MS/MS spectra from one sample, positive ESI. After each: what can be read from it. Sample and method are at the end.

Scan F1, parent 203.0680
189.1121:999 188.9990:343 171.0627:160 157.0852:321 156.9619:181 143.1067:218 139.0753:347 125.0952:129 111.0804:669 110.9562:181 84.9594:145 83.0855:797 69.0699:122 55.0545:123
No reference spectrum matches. No confident formula. Fragments with one fitting formula: 139.0753 C8H11O2+, 111.0804 C7H11O+, 83.0855 C6H11+, 69.0699 C5H9+, 55.0545 C4H7+.

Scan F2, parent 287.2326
240.9327:26 185.1728:50 184.1692:999[C11H22NO+ (piece *CCCNC(=O)CCCCCCC)] 127.1113:43[C8H15O+ (piece *C(=O)CCCCCCC)] 84.9595:25
[M+H]+ of C15H30N2O3, probably carboxymethyl-dimethyl-[3-(octanoylamino)propyl]azanium, CCCCCCCC(=O)NCCC[N+](C)(C)CC(=O)[O-]. Confidence 0.81.
Ranked candidates for C15H30N2O3 [M+H]+: carboxymethyl-dimethyl-[3-(octanoylamino)propyl]azanium, CCCCCCCC(=O)NCCC[N+](C)(C)CC(=O)[O-] (81%); other (19%)

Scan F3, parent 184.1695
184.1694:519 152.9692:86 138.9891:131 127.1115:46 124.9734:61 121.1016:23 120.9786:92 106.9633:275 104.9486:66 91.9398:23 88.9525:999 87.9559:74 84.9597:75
Ion formula probably C11H22NO+. The call may need more than this one scan. Much of the strong signal is not assigned to this ion.

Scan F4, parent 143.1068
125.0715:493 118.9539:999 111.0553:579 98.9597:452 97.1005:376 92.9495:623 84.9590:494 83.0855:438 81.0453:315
C8H15O2+; most likely C8H14O2 as [M+H]+. No structure assigned. Much of the strong signal is not assigned to this ion.

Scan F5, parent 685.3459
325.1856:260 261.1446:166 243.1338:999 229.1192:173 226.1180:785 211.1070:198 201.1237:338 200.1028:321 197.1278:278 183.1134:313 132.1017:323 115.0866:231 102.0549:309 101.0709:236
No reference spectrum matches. No confident formula. Fragments with one fitting formula: 132.1017 C6H14NO2+, 115.0866 C5H11N2O+, 102.0549 C4H8NO2+, 101.0709 C4H9N2O+.

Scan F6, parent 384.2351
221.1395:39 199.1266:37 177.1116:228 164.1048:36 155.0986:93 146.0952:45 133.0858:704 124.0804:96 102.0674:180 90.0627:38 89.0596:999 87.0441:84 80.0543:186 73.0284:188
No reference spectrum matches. No confident formula. Fragments with one fitting formula: 133.0858 C6H13O3+, 89.0596 C4H9O2+, 87.0441 C4H7O2+, 73.0284 C3H5O2+.

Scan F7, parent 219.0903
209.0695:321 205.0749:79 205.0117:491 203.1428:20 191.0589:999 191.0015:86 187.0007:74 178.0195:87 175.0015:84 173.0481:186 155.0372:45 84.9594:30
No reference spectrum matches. No confident formula. Neutral losses: C2H4 to 191.0589, C2H6O to 173.0481.

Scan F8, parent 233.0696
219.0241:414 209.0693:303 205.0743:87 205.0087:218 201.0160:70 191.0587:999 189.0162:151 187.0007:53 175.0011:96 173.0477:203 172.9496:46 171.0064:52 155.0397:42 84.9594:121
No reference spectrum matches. No confident formula. Neutral losses: C2H2O to 191.0587, C2H4O2 to 173.0477.
